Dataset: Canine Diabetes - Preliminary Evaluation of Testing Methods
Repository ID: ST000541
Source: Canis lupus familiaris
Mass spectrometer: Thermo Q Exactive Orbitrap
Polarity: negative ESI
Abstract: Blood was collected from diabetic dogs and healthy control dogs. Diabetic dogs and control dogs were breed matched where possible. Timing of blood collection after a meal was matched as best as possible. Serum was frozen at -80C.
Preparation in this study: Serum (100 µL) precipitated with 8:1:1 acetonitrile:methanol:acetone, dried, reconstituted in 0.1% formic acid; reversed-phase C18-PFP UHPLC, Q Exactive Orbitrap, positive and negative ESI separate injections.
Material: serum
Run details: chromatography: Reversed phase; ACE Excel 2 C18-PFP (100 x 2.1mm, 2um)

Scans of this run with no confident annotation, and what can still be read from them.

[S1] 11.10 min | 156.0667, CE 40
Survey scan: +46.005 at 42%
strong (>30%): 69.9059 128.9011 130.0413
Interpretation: Best ion formula, uncertain: C7H10NO3-. Much of the strong signal is not assigned to this ion.

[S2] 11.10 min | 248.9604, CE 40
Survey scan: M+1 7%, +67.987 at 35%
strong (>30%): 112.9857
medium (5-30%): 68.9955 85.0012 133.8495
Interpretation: Likely inorganic or metal-containing ion.

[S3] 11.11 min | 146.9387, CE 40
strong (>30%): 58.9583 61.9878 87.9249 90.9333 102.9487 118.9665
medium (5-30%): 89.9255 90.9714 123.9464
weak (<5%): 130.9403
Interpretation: Likely inorganic or metal-containing ion. The spectrum may be mixed.

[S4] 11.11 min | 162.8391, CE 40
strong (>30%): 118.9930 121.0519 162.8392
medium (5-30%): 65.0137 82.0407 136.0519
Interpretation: No confident match or formula. The spectrum may be mixed.

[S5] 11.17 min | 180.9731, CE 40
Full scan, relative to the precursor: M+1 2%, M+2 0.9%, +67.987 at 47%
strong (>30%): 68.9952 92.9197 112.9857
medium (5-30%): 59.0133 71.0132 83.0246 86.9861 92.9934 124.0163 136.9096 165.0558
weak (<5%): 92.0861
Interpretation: Best ion formula, uncertain: C3HF3NaO4-. This ion alone may not settle the call. Much of the strong signal is not assigned to this ion.

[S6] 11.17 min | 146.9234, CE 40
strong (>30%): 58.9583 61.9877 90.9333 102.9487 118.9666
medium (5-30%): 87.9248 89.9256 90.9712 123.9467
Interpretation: Likely inorganic or metal-containing ion. The spectrum may be mixed.

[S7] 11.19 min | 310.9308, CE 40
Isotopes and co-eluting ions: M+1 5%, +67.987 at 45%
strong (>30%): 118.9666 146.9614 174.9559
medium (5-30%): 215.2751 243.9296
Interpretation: Likely inorganic or metal-containing ion. This scan alone may not settle the call.

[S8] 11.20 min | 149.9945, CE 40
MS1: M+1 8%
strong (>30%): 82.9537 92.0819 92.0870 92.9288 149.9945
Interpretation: Likely inorganic or metal-containing ion.

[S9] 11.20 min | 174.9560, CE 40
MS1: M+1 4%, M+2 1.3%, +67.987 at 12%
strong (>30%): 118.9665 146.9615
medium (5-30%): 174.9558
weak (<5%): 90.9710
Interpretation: Likely calcium adduct ion: CaC3H3O6-.

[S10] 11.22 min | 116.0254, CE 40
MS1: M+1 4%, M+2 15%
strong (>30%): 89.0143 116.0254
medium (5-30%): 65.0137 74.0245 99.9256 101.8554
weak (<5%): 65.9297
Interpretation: Likely formula C6H3N3 ([M-H]-, ion C6H2N3-). This scan alone may not settle the call.

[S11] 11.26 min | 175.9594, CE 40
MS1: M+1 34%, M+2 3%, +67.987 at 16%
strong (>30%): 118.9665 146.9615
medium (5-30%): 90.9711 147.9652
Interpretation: Likely inorganic or metal-containing ion.

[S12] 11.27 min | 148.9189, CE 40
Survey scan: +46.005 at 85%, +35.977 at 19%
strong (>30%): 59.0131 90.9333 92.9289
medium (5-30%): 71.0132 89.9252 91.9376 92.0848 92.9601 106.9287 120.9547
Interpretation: Likely inorganic or metal-containing ion.

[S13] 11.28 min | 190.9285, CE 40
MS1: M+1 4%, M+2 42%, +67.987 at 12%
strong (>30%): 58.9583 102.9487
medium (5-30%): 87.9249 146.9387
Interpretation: Likely inorganic or metal-containing ion.

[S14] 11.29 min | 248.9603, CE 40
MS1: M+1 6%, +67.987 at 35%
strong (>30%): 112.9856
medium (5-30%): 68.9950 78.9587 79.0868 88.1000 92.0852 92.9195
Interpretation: Likely inorganic or metal-containing ion.

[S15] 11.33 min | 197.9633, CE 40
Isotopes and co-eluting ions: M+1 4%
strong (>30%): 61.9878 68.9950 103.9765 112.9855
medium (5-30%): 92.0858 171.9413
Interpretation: Likely salt cluster ion: C2NO5F3Na-.

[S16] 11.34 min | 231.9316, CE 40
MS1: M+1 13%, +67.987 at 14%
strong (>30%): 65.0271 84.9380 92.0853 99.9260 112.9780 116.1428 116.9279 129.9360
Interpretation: Likely inorganic or metal-containing ion.

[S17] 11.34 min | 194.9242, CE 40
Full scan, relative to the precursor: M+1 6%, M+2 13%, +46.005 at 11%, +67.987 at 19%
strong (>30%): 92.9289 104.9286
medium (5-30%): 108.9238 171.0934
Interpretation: Likely inorganic or metal-containing ion.

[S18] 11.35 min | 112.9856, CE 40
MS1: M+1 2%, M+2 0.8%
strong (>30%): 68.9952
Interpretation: Likely Trifluoroacetic acid, O=C(O)C(F)(F)F (C2HF3O2, [M-H]-). Class: Carboxylic acids and derivatives. This scan alone may not settle the call.
Peak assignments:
- 68.9952: CF3- (loss of CO2)
Possible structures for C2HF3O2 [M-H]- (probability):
- Trifluoroacetic acid, O=C(O)C(F)(F)F: 0.77
- not listed: 0.23

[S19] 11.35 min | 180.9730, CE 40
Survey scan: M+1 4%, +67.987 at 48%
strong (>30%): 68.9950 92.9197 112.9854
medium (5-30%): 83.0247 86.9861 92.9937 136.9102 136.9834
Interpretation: Likely inorganic or metal-containing ion.
